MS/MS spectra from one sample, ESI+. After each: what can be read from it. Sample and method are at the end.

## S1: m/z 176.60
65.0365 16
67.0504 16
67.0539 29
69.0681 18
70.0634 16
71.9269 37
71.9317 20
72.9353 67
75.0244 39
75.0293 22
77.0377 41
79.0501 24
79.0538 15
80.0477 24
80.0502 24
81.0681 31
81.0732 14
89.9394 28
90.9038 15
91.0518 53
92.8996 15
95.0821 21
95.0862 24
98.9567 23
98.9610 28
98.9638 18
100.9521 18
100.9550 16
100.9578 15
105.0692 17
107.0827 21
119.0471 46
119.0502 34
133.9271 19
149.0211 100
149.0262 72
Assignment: Not annotated. Retention time: 9.4 min.

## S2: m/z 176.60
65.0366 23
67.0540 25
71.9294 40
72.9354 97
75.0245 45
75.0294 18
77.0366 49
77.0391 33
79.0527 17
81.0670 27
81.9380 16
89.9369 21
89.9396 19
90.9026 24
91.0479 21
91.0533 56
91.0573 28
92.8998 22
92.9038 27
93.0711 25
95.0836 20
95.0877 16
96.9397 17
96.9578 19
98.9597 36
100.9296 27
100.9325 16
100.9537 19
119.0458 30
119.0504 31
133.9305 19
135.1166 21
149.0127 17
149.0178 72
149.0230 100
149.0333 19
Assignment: Reads as inorganic or metal-containing ion. A better scan would help confirm this. Retention time: 9.5 min.

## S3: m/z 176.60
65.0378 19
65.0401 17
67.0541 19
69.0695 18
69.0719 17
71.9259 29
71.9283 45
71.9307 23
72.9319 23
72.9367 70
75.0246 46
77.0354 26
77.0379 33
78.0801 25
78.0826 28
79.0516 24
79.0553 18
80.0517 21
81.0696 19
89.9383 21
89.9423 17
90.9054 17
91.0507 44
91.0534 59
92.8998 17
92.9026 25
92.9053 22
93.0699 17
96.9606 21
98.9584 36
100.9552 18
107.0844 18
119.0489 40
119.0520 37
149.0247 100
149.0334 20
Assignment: Reads as inorganic or metal-containing ion. A better scan would help confirm this. Retention time: 9.5 min.

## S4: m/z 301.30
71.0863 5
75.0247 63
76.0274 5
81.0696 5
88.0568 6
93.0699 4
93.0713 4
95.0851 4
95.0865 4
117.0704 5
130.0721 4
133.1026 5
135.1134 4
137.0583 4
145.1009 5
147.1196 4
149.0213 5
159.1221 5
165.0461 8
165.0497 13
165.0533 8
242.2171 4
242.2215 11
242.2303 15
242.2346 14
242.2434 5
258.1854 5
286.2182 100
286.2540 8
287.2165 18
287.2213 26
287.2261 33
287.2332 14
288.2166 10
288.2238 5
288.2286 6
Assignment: By mass alone: 81.0696 C6H9+. Retention time: 9.6 min.

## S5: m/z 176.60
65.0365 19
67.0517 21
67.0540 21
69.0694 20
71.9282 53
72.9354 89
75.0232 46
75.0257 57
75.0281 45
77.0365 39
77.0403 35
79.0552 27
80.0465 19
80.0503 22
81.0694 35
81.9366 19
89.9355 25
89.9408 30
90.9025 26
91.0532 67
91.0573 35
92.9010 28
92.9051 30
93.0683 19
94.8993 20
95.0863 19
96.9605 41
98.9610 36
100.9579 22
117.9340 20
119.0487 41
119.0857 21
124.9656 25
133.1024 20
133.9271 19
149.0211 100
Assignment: Reads as inorganic or metal-containing ion. A better scan would help confirm this. Retention time: 9.5 min.

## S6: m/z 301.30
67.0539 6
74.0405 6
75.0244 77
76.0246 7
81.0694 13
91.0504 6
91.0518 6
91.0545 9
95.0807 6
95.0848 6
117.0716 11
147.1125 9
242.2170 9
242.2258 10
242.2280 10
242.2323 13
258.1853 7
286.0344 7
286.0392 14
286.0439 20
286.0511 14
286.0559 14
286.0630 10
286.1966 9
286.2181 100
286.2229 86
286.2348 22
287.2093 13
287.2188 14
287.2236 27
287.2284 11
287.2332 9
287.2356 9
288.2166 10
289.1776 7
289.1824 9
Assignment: By mass alone: 91.0545 C7H7+, 67.0539 C5H7+. Retention time: 9.4 min.

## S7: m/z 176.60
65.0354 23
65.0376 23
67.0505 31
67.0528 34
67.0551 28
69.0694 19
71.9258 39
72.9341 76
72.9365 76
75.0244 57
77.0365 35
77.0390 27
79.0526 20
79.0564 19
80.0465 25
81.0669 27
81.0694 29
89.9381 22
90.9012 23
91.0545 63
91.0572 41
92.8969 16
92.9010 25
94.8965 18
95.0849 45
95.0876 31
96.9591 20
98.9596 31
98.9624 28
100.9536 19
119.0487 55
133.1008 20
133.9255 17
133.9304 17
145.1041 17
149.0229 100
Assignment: Unknown. Retention time: 9.4 min.

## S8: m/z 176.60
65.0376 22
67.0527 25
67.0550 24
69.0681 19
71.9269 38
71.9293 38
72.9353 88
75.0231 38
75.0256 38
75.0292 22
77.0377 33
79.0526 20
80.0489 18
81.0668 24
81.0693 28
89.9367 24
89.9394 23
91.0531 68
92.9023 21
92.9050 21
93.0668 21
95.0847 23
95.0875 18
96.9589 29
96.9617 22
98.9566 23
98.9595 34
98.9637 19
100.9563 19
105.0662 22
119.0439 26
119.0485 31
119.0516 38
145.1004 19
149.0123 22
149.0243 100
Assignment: Reads as inorganic or metal-containing ion. A better scan would help confirm this. Retention time: 9.5 min.

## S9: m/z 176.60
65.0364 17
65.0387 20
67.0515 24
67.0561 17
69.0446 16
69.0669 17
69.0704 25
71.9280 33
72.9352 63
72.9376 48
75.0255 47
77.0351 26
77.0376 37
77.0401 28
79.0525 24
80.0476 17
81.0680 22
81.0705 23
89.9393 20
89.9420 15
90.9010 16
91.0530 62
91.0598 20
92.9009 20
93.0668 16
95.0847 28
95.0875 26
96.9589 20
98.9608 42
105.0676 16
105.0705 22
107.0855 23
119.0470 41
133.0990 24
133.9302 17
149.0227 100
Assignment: Unknown. Retention time: 9.4 min.

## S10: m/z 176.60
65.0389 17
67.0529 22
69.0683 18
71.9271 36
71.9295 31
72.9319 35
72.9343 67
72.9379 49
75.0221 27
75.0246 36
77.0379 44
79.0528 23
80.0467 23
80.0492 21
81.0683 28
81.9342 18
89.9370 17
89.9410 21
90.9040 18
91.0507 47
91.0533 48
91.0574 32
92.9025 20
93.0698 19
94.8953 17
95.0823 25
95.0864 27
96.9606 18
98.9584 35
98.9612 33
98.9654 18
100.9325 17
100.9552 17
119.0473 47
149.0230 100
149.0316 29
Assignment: Reads as inorganic or metal-containing ion. A better scan would help confirm this. Retention time: 9.5 min.

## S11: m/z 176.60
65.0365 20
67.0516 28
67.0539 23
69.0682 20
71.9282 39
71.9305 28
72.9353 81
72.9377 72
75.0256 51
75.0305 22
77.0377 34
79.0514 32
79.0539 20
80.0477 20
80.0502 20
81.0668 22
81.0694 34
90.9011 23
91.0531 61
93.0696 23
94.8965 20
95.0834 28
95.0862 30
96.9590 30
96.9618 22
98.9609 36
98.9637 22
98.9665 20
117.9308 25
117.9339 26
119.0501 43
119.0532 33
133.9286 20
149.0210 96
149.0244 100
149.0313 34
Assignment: Reads as inorganic or metal-containing ion. A better scan would help confirm this. Retention time: 9.4 min.

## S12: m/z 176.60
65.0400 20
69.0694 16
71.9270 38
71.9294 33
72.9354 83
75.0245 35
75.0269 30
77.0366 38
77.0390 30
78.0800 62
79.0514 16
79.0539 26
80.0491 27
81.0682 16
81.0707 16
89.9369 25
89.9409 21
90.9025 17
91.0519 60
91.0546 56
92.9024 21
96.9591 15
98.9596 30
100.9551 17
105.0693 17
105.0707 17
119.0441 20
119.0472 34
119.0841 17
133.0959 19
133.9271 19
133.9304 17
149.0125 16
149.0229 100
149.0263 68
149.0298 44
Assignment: Reads as inorganic or metal-containing ion. A better scan would help confirm this. Retention time: 9.5 min.

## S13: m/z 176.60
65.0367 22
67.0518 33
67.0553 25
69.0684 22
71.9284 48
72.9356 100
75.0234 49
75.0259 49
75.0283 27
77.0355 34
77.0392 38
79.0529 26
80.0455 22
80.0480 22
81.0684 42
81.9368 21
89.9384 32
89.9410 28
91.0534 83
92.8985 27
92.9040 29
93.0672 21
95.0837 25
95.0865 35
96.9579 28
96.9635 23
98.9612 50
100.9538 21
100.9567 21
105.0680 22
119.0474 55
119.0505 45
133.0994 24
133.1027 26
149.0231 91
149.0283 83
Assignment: Reads as inorganic or metal-containing ion. A better scan would help confirm this. Retention time: 9.4 min.

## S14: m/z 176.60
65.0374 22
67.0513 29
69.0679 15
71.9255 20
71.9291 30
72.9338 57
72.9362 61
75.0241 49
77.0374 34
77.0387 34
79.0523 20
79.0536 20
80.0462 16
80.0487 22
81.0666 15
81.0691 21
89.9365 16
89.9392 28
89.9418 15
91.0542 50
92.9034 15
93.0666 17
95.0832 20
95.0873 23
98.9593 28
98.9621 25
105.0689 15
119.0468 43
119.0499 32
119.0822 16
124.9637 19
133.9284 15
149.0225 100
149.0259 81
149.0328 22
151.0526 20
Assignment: Reads as inorganic or metal-containing ion. A better scan would help confirm this. Retention time: 9.5 min.

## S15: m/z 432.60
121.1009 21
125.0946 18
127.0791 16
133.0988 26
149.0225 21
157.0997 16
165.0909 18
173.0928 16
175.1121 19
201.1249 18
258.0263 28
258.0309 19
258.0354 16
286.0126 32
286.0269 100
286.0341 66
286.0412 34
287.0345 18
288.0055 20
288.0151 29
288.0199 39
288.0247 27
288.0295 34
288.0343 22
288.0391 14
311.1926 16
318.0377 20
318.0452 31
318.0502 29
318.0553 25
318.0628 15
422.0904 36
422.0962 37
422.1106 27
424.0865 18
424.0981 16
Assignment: By mass alone: 121.1009 C9H13+. Retention time: 9.5 min.

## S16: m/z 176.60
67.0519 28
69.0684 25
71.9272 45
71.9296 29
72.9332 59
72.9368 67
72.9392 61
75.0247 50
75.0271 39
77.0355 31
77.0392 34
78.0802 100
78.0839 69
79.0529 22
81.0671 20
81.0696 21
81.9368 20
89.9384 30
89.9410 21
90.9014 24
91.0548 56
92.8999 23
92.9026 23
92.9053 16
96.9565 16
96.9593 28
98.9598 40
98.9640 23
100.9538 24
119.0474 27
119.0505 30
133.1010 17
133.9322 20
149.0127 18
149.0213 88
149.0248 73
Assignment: Reads as inorganic or metal-containing ion. A better scan would help confirm this. Retention time: 9.6 min.

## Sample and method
Species named by the depositors: Water
Study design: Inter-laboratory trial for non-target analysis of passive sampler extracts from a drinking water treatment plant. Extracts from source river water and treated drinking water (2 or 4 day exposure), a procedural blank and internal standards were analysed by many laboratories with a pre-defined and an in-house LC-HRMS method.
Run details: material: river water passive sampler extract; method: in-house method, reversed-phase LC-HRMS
Tags: Network
